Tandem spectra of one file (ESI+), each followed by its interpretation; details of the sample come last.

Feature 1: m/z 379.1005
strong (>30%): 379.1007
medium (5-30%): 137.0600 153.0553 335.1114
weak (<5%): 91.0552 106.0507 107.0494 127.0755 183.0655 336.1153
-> Losses from the precursor: CO2 to 335.1114. By mass alone: 153.0553 C8H9O3+, 127.0755 C7H11O2+, 107.0494 C7H7O+, 106.0507 C3H8NO3+. Formula: undetermined. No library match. Eluted at 536 s.

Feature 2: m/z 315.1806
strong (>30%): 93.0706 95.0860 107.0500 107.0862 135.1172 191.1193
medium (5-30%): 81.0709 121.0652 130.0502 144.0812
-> Losses from the precursor: C6H12O6 to 135.1172. By mass alone: 144.0812 C10H10N+, 135.1172 C10H15+, 121.0652 C8H9O+, 107.0862 C8H11+, 107.0500 C7H7O+, 95.0860 C7H11+, 93.0706 C7H9+. Formula: undetermined. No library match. Eluted at 533 s.

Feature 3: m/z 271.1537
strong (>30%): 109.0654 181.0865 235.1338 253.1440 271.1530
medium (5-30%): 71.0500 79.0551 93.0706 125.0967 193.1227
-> Losses from the precursor: H2O to 253.1440, 2 H2O to 235.1338, C6H10O4 to 125.0967. By mass alone: 125.0967 C8H13O+, 109.0654 C7H9O+, 93.0706 C7H9+, 79.0551 C6H7+, 71.0500 C4H7O+. Formula: undetermined. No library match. Eluted at 530 s.

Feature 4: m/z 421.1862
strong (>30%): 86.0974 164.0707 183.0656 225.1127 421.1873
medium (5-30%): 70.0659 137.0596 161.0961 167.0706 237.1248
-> By mass alone: 86.0974 C5H12N+, 70.0659 C4H8N+. Formula: undetermined. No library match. Eluted at 538 s.

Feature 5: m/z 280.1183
strong (>30%): 105.0705 [C8H9+] 145.0289 [C9H5O2+] 149.0238 [C8H5O3+] 150.0271 177.0550 [C10H9O3+] 263.1632 264.1026
medium (5-30%): 235.0849 [C12H13NO4+•] 237.1029 245.1545
-> Tentative composition C14H18NO5+. Eluted at 539 s.

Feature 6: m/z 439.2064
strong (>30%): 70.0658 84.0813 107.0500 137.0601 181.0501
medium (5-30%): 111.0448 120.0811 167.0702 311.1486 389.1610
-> By mass alone: 120.0811 C8H10N+, 111.0448 C6H7O2+, 107.0500 C7H7O+, 84.0813 C5H10N+, 70.0658 C4H8N+. Formula: undetermined. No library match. Eluted at 540 s.

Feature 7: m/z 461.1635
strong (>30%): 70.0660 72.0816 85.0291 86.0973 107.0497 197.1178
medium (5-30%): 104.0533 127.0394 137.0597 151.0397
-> By mass alone: 127.0394 C6H7O3+, 107.0497 C7H7O+, 86.0973 C5H12N+, 85.0291 C4H5O2+, 72.0816 C4H10N+, 70.0660 C4H8N+. Formula: undetermined. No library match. Eluted at 531 s.

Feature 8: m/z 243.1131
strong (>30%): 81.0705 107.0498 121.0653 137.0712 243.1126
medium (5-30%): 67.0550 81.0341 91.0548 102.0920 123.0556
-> Tentative formulas, best first: C14H15N2O2+, score 0.72. If C14H15N2O2+: fragment formulas: 137.0712 C7H9N2O+, 123.0556 C6H7N2O+, 121.0653 C8H9O+, 107.0498 C7H7O+, 91.0548 C7H7+, 81.0705 C6H9+, 81.0341 C5H5O+, 67.0550 C5H7+. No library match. Eluted at 536 s.

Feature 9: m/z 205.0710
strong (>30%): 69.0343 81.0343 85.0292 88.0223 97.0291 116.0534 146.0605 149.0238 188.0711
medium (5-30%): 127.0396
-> Composition C8H13O6+; not identified further. Eluted at 534 s.

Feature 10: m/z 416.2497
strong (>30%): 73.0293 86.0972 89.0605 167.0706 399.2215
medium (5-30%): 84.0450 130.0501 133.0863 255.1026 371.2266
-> Tentative formulas, best first: C17H38NO10+, score 0.73. If C17H38NO10+: assigned ions: 167.0706 C9H11O3+, 133.0863 C6H13O3+, 89.0605 C4H9O2+, 73.0293 C3H5O2+. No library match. Eluted at 535 s.

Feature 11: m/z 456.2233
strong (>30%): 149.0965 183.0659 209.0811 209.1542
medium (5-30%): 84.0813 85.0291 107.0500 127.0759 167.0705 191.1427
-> By mass alone: 149.0965 C10H13O+, 127.0759 C7H11O2+, 107.0500 C7H7O+, 85.0291 C4H5O2+, 84.0813 C5H10N+. Formula: undetermined. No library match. Eluted at 535 s.

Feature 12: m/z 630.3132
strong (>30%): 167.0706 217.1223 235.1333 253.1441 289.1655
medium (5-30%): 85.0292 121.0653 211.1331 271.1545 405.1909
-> By mass alone: 121.0653 C8H9O+, 85.0292 C4H5O2+. Formula: undetermined. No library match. Eluted at 530 s.

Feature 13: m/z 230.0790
strong (>30%): 72.0816 [C4H10N+] 98.0608 [C5H8NO+] 116.0712 [C5H10NO2+] 184.1702 230.0812 [precursor]
medium (5-30%): 69.0344 [C4H5O+] 86.0972 97.0291 [C5H5O2+] 99.0448 [C5H7O2+] 184.0761
-> [M+Na]+ of C11H13NO3; best candidate, uncertain: N-acetylphenylalanine, CC(=O)NC(Cc1ccccc1)C(=O)O. Likely class: Carboxylic acids and derivatives. Another ion of the same compound would help confirm this. Eluted at 534 s.

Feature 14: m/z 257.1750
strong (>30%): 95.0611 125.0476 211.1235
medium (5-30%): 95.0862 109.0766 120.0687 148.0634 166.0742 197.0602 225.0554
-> Composition C14H25O4+; not identified further. This scan alone may not settle the call. Eluted at 534 s.

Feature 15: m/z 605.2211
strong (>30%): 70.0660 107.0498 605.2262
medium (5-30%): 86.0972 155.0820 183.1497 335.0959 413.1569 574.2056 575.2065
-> By mass alone: 155.0820 C7H11N2O2+, 107.0498 C7H7O+, 86.0972 C5H12N+. Formula: undetermined. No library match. Eluted at 536 s.

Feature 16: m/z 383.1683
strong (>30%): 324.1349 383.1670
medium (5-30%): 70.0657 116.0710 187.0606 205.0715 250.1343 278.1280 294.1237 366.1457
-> By mass alone: 116.0710 C5H10NO2+, 70.0657 C4H8N+. Formula: undetermined. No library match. Eluted at 537 s.

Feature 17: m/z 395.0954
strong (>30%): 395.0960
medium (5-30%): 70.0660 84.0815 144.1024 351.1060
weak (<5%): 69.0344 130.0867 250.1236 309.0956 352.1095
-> Losses from the precursor: CO2 to 351.1060, C3H2O3 to 309.0956. By mass alone: 144.1024 C7H14NO2+, 130.0867 C6H12NO2+, 84.0815 C5H10N+, 70.0660 C4H8N+. Formula: undetermined. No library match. Eluted at 529 s.

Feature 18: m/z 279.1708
strong (>30%): 86.0972 [C5H12N+]
medium (5-30%): 87.1004 120.0814 [C8H10N+] 149.0238 [C8H5O3+] 166.0867 [C9H12NO2+] 279.1711 [precursor]
weak (<5%): 177.0551
-> [M+H]+ of C15H22N2O3; a weak lead is H-Leu-Phe-OH, CC(C)CC(N)C(=O)NC(Cc1ccccc1)C(=O)O or something close to it. Eluted at 534 s.
Chance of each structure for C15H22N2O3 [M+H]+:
- H-Leu-Phe-OH, CC(C)CC(N)C(=O)NC(Cc1ccccc1)C(=O)O: 0.51
- H-Ile-Phe, CCC(C)C(N)C(=O)NC(Cc1ccccc1)C(=O)O: 0.06
- not listed: 0.43

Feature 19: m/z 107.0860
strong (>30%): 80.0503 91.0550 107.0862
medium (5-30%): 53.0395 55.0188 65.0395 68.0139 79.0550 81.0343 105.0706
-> Tentative composition C8H11+. Eluted at 532 s.

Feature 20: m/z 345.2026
strong (>30%): 107.0498 [C7H7O+] 204.0639
medium (5-30%): 70.0660 [C4H8N+] 86.0972 [C5H12N+] 112.0763 [C6H10NO+] 137.0605 [C8H9O2+] 146.0580 205.0669 206.0429 313.1082
-> Ion C16H29N2O6+, likely [M+H]+ of C16H28N2O6; structure open. This scan alone may not settle the call. Eluted at 534 s.

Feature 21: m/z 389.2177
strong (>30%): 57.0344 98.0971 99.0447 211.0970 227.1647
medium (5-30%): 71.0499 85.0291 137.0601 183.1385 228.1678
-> Losses from the precursor: C6H10O5 to 227.1647. By mass alone: 99.0447 C5H7O2+, 98.0971 C6H12N+, 85.0291 C4H5O2+, 71.0499 C4H7O+. Formula: undetermined. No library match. Eluted at 539 s.

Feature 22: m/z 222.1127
strong (>30%): 58.0660 [C3H8N+] 91.0550 [C7H7+] 119.0498 [C8H7O+] 137.0601 [C8H9O2+ loss of C4H7NO] 204.1388 222.1134 [precursor]
medium (5-30%): 135.0445 [C8H7O2+ loss of C4H9NO] 137.1076 178.1228 [C11H16NO+ loss of CO2] 205.0967
-> Tentative composition C12H16NO3+. Eluted at 532 s.

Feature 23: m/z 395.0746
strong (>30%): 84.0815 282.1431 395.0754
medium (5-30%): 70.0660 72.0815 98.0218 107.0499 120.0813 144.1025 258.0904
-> By mass alone: 144.1025 C7H14NO2+, 120.0813 C8H10N+, 107.0499 C7H7O+, 84.0815 C5H10N+, 72.0815 C4H10N+. Formula: undetermined. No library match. Eluted at 536 s.

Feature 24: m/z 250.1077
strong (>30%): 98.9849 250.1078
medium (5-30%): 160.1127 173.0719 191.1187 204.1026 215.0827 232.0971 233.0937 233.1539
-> Losses from the precursor: H2O to 232.0971, CH2O2 to 204.1026. By mass alone: 160.1127 C11H14N+. Formula: undetermined. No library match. Eluted at 539 s.

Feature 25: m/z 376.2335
strong (>30%): 84.0815 [C5H10N+] 376.2343 [precursor]
medium (5-30%): 85.0291 [C4H5O2+] 86.0973 [C5H12N+] 137.0601 [C8H9O2+] 144.1022 [C7H14NO2+] 288.1449 [C13H22NO6+ loss of C5H12O] 345.1094
weak (<5%): 116.0711 [C5H10NO2+] 120.0814 [C8H10N+]
-> Tentative composition C18H34NO7+. Eluted at 532 s.

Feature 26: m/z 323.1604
strong (>30%): 124.0762 [C7H10NO+] 164.0710 [C9H10NO2+] 182.0817 [C9H12NO3+]
medium (5-30%): 96.0815 [C6H10N+] 136.0761 [C8H10NO+] 165.0745 183.0853
weak (<5%): 125.0797 137.0796 323.1616 [precursor]
-> Tentative composition C16H23N2O5+. Eluted at 535 s.

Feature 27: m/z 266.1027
strong (>30%): 120.0813 [C8H10N+ phenylalanine immonium]
medium (5-30%): 101.0240 [C4H5O3+ (*C(=O)CCC(=O)O)] 103.0549 [C8H7+] 121.0848 166.0868 [C9H12NO2+ (*NC(Cc1ccccc1)C(=O)O)] 202.0866 [C12H12NO2+ loss of CH2O2 + H2O] 220.0977 [C12H14NO3+ loss of CH2O2] 248.0914
weak (<5%): 73.0292 [C3H5O2+] 107.0498 [C7H7O+]
-> [M+H]+ of C13H15NO5, probably N-succinyl-phenylalanine, O=C(O)CCC(=O)NC(Cc1ccccc1)C(=O)O. Eluted at 537 s.
Chance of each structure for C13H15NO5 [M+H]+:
- N-succinyl-phenylalanine, O=C(O)CCC(=O)NC(Cc1ccccc1)C(=O)O: 0.73
- not listed: 0.27

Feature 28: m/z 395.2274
strong (>30%): 84.0815 [C5H10N+]
medium (5-30%): 144.1023 [C7H14NO2+]
weak (<5%): 137.0599 185.0424 233.0792 282.1432 288.1448 395.2281 [precursor]
-> Tentative composition C17H32N4NaO5+. Another ion of the same compound would help confirm this. Eluted at 540 s.

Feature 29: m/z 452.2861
strong (>30%): 99.0446 [C5H7O2+] 114.0917 [C6H12NO+] 227.1641 255.1598 273.1707 [C14H25O5+] 389.2178
medium (5-30%): 71.0499 [C4H7O+] 85.0291 [C4H5O2+] 107.0861 [C8H11+] 435.3338
-> Tentative composition C21H42NO9+. Another ion of the same compound would help confirm this. Eluted at 538 s.

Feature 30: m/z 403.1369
strong (>30%): 206.0555 [C9H11NaO4+•] 403.1375 [precursor]
weak (<5%): 191.0326 [C8H8NaO4+] 207.0594
-> [M+Na]+ of C19H24O8; a weak lead is COc1cc(C(O)C(CO)Oc2c(OC)cc(CO)cc2OC)ccc1O or something close to it. Likely class: Dibenzylbutane lignans. Eluted at 538 s.
Chance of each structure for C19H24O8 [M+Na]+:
- COc1cc(C(O)C(CO)Oc2c(OC)cc(CO)cc2OC)ccc1O: 0.48
- not listed: 0.52

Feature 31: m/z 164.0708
strong (>30%): 136.0760 [C8H10NO+ loss of CO]
medium (5-30%): 137.0796 164.0709 [precursor]
weak (<5%): 91.0549 [C7H7+ loss of C2H3NO2] 93.0705 108.0814 140.0709
-> Composition C9H10NO2+; not identified further. This scan alone may not settle the call. Eluted at 541 s.

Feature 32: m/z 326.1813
strong (>30%): 69.0707 [C5H9+] 87.0811 [C5H11O+] 98.9848 147.1019 [C7H15O3+]
medium (5-30%): 85.0291 [C4H5O2+] 88.0843 119.1073 [C6H15O2+] 174.9927 251.0010 299.1284
-> Ion C13H28NO8+, likely [M+NH4]+ of C13H24O8; structure open. Eluted at 538 s.

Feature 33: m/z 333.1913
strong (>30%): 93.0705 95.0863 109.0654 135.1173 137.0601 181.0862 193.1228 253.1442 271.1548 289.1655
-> By mass alone: 135.1173 C10H15+, 109.0654 C7H9O+, 95.0863 C7H11+, 93.0705 C7H9+. Formula: undetermined. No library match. Eluted at 533 s.

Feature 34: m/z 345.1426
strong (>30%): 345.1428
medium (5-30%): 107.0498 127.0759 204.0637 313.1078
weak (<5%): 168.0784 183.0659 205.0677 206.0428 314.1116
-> By mass alone: 127.0759 C7H11O2+, 107.0498 C7H7O+. Formula: undetermined. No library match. Eluted at 536 s.

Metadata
Organism or sample type: Cyrtopodium glutiniferum
Acquired on: Q Exactive Plus
Preparation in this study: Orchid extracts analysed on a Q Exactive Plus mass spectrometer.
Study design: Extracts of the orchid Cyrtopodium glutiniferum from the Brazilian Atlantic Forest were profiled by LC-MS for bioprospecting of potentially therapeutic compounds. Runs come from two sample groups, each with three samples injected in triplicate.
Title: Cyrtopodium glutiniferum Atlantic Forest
